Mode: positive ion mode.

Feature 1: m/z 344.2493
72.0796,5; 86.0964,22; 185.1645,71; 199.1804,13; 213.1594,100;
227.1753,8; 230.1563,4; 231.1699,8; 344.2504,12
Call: Low-mass fragments fit 86.0964 C5H12N+, 72.0796 C4H10N+. No confident formula. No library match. tR 174 s.

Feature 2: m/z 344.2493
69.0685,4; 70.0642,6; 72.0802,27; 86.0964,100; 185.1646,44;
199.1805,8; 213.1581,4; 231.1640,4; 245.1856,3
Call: Low-mass fragments fit 86.0964 C5H12N+, 72.0802 C4H10N+, 70.0642 C4H8N+. No confident formula. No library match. tR 174 s.

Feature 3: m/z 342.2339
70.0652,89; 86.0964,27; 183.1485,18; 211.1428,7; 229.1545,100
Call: Low-mass fragments fit 86.0964 C5H12N+, 70.0652 C4H8N+. No confident formula. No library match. tR 176 s.

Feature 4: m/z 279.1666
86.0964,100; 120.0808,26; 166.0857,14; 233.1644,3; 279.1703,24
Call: Low-mass fragments fit 86.0964 C5H12N+. No confident formula. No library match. tR 176 s.

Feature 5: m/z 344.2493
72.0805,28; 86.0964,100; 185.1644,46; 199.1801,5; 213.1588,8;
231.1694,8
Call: Low-mass fragments fit 86.0964 C5H12N+, 72.0805 C4H10N+. No confident formula. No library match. tR 177 s.

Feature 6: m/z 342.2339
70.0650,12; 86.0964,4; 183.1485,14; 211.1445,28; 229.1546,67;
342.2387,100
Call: Low-mass fragments fit 86.0964 C5H12N+, 70.0650 C4H8N+. No confident formula. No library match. tR 175 s.

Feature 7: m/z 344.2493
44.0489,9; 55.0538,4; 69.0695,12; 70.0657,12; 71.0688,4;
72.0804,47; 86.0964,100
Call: Low-mass fragments fit 86.0964 C5H12N+, 72.0804 C4H10N+, 70.0657 C4H8N+, 69.0695 C5H9+, 44.0489 C2H6N+. No confident formula. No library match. tR 174 s.

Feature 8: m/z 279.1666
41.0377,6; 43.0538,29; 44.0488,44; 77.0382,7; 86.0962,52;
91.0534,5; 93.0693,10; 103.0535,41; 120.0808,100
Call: Low-mass fragments fit 93.0693 C7H9+, 86.0962 C5H12N+, 77.0382 C6H5+, 44.0488 C2H6N+, 43.0538 C3H7+, 41.0377 C3H5+. No confident formula. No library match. tR 176 s.

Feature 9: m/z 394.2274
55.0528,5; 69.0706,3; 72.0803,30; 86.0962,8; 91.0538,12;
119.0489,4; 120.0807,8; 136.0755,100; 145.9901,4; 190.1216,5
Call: Low-mass fragments fit 120.0807 C8H10N+, 91.0538 C7H7+, 86.0962 C5H12N+, 72.0803 C4H10N+. No confident formula. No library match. tR 175 s.

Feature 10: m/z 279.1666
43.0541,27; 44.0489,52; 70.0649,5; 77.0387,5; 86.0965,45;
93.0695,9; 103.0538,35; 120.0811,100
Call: Low-mass fragments fit 93.0695 C7H9+, 86.0965 C5H12N+, 77.0387 C6H5+, 44.0489 C2H6N+, 43.0541 C3H7+. No confident formula. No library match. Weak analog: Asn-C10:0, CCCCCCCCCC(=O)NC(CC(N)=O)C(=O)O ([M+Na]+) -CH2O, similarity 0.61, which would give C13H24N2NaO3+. tR 175 s.

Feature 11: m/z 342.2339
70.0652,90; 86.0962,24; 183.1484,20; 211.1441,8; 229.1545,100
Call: Low-mass fragments fit 86.0962 C5H12N+, 70.0652 C4H8N+. No confident formula. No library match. tR 177 s.

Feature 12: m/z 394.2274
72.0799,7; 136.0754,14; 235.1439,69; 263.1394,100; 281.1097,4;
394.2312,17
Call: Low-mass fragments fit 72.0799 C4H10N+. No confident formula. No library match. tR 175 s.

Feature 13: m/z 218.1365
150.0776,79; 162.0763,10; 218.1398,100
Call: C11H16N5+; most likely C11H15N5 as [M+H]+. No structure assigned. tR 177 s.
Chance of each structure for C11H15N5 [M+H]+: N6-Cyclopentyl-9-methyladenine, Cn1cnc2c(NC3CCCC3)ncnc21 (10%); something else (90%)
Peak assignments: 218.1398 C11H16N5+ (precursor); 162.0763 C7H8N5+ (loss of C4H8); 150.0776 C6H8N5+ (loss of C5H8)

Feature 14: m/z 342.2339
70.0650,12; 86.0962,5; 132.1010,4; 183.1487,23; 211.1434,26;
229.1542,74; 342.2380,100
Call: Low-mass fragments fit 86.0962 C5H12N+, 70.0650 C4H8N+. No confident formula. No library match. tR 177 s.

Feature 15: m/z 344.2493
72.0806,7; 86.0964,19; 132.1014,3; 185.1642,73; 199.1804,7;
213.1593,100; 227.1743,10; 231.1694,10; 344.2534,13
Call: Low-mass fragments fit 86.0964 C5H12N+, 72.0806 C4H10N+. No confident formula. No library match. tR 177 s.

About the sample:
Species: Penicillium atrosanguineum
Acquired on: 6545 Q-TOF LC/MS
Preparation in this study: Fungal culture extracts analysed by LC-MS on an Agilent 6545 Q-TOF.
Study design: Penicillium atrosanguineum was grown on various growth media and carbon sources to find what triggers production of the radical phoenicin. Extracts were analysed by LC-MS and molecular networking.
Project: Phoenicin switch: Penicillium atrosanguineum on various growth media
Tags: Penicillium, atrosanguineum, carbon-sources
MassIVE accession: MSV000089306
